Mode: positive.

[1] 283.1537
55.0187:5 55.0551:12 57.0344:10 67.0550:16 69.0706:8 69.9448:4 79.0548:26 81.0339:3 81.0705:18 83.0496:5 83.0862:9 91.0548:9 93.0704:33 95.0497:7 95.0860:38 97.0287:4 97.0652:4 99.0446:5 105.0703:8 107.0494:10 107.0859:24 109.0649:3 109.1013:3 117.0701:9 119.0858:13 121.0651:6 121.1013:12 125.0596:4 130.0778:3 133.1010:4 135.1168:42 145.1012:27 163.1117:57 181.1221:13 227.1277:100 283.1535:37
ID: Likely formula C15H22O5 ([M+H]+, ion C15H23O5+). Confidence 0.81. CE 27.5.

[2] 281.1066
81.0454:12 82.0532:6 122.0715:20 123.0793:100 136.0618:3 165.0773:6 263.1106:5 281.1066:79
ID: [M+H]+ of C12H16N4O2S; best candidate, uncertain: Cc1ncc(Cn2c(C)c(CCO)sc2=O)c(N)n1. Confidence 0.66. CE 27.5.
Candidates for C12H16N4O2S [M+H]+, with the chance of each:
- Cc1ncc(Cn2c(C)c(CCO)sc2=O)c(N)n1 0.66
- other 0.34

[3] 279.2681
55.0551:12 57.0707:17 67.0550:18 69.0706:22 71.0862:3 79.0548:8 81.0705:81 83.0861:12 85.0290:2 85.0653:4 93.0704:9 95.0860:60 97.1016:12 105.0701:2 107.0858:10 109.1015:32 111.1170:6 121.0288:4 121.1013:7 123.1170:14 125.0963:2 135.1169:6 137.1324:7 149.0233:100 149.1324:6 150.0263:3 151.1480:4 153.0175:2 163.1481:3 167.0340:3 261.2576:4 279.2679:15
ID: Composition C19H35O+; not identified further. Confidence 1.00. CE 27.5.

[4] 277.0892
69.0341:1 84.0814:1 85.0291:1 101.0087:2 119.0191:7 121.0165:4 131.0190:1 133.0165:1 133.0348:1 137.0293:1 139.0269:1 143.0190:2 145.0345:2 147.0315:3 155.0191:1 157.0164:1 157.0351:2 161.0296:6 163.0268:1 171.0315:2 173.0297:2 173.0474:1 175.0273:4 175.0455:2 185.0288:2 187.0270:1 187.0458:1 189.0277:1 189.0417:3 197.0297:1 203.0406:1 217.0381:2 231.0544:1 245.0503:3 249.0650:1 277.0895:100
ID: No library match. No formula scored well. Fragments with one fitting formula: 85.0291 C4H5O2+, 69.0341 C4H5O+. CE 27.5.

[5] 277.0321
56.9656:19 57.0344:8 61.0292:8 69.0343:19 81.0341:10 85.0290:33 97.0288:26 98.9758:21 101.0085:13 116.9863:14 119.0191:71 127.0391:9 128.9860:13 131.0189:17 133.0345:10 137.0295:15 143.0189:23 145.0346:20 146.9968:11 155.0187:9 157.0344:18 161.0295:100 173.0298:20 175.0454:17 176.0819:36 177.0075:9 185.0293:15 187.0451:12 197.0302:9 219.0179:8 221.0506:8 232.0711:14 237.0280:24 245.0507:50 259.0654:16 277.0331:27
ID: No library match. No formula scored well. Fragments with one fitting formula: 97.0288 C5H5O2+, 85.0290 C4H5O2+, 81.0341 C5H5O+. CE 27.5.

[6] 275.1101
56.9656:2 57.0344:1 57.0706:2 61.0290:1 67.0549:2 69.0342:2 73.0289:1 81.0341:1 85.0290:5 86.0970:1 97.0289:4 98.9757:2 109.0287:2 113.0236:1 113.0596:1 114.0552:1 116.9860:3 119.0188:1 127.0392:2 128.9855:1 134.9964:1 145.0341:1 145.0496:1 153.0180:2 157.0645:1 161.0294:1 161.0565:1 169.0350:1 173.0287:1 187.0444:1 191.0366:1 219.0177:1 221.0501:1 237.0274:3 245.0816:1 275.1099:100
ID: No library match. No formula scored well. Fragments with one fitting formula: 109.0287 C6H5O2+, 97.0289 C5H5O2+, 85.0290 C4H5O2+. CE 27.5.

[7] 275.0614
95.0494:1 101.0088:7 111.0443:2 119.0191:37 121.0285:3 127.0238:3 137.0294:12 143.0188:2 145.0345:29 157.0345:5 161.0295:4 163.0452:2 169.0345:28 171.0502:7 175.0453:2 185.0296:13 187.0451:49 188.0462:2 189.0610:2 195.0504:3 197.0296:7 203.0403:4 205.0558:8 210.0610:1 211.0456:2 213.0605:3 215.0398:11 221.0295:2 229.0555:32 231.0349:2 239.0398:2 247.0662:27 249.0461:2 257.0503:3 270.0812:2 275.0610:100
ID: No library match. No formula scored well. Precursor loses CO to 247.0662, CH2O2 to 229.0555, C2H4O2 to 215.0398. CE 27.5.

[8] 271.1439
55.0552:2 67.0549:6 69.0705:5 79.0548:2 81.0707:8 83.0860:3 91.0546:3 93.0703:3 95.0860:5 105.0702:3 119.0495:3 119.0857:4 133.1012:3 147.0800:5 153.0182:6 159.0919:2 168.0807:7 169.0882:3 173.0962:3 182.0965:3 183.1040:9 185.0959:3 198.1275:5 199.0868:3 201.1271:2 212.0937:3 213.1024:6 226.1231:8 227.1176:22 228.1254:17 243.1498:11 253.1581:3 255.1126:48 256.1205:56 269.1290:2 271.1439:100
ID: Fragments: 255.1126 C15H15N2O2+, 243.1498 C15H19N2O+, 227.1176 C14H15N2O+. Likely formula C16H18N2O2 ([M+H]+, ion C16H19N2O2+). Confidence 0.89. CE 27.5.

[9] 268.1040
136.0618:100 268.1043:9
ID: Likely Adenosine, Nc1ncnc2c1ncn2C1OC(CO)C(O)C1O (C10H13N5O4, [M+H]+). Confidence 0.81. CE 27.5.
Candidates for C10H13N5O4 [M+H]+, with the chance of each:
- Adenosine, Nc1ncnc2c1ncn2C1OC(CO)C(O)C1O 0.81
- other 0.19

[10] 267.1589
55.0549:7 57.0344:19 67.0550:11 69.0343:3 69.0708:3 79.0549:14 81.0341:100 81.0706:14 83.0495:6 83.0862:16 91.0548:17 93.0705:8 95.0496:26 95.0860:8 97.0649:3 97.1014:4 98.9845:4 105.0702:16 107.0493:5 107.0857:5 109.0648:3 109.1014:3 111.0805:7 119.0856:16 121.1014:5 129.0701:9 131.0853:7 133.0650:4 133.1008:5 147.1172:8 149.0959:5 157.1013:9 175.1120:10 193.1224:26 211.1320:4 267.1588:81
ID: Likely formula C15H22O4 ([M+H]+, ion C15H23O4+). Confidence 0.75. CE 27.5.
Candidates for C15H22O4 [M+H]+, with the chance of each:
- O=C(CCCCCCCc1ccco1)OCC1CO1 (in silico) 0.14
- other 0.86

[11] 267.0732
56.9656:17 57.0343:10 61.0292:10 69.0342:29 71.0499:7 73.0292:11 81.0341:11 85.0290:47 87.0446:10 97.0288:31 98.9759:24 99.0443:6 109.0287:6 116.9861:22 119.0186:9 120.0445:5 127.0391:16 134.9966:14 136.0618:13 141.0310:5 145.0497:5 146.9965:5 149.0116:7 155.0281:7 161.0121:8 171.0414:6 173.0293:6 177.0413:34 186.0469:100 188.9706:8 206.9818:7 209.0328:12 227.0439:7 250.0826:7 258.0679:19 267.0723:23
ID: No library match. No formula scored well. Fragments with one fitting formula: 127.0391 C6H7O3+, 97.0288 C5H5O2+, 85.0290 C4H5O2+. CE 27.5.

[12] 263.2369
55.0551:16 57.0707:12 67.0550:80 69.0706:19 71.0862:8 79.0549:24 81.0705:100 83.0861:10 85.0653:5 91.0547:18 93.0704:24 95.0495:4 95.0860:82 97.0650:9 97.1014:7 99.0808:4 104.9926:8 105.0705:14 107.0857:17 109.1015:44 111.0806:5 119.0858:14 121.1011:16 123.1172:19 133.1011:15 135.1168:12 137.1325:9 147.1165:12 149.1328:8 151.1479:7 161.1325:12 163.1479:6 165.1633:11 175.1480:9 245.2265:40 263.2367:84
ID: Fragment formulas: 245.2265 C18H29+, 109.1015 C8H13+, 95.0860 C7H11+, 93.0704 C7H9+, 81.0705 C6H9+, 67.0550 C5H7+. Composition C18H31O+; not identified further. Class: Fatty Acyls. Confidence 1.00. CE 27.5.

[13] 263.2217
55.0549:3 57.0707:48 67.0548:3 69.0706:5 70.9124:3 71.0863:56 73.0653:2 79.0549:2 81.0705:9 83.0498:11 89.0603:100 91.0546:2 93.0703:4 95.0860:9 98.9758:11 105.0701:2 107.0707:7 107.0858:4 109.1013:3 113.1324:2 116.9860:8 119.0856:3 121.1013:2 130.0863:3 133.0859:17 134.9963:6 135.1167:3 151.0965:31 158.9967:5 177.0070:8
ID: [M+H]+ of C14H30O4; best candidate, uncertain: 2-[2-(2-octoxyethoxy)ethoxy]ethanol, CCCCCCCCOCCOCCOCCO. Class: Organooxygen compounds. Confidence 0.69. CE 27.5.
Candidates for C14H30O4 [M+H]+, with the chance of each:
- 2-[2-(2-octoxyethoxy)ethoxy]ethanol, CCCCCCCCOCCOCCOCCO 0.69
- 2-[2-[2-(2-ethylhexoxy)ethoxy]ethoxy]ethanol, CCCCC(CC)COCCOCCOCCO 0.04
- other 0.27

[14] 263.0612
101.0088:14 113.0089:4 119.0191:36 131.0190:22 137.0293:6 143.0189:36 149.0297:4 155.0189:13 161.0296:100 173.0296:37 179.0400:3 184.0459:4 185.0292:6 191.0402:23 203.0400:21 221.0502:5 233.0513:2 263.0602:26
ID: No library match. No formula scored well. Precursor loses C2H4O2 to 203.0400, C5H8O4 to 131.0190, C6H10O5 to 101.0088. CE 27.5.

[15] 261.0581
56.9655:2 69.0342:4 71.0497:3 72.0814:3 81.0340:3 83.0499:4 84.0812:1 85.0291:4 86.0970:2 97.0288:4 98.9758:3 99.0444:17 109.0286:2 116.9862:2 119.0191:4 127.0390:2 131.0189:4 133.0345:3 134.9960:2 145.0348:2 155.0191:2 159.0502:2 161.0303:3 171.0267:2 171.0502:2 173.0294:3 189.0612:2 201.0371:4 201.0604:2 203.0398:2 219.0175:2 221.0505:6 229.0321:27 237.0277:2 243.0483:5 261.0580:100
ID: Tentative composition C8H14NaO8+. Confidence 0.55. CE 27.5.

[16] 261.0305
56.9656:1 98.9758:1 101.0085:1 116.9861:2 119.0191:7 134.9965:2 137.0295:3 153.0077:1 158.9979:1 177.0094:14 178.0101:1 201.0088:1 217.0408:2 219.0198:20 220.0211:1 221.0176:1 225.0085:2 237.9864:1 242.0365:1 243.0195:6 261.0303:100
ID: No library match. No formula scored well. Precursor loses H2O to 243.0195, 2 H2O to 225.0085, C2H2O to 219.0198, CO2 to 217.0408. CE 27.5.

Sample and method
Study organism: Vernicia fordii
MS platform: Q Exactive
Project: Reference metabolome of Vernicia fordii, several tissues, redundant spectra removed
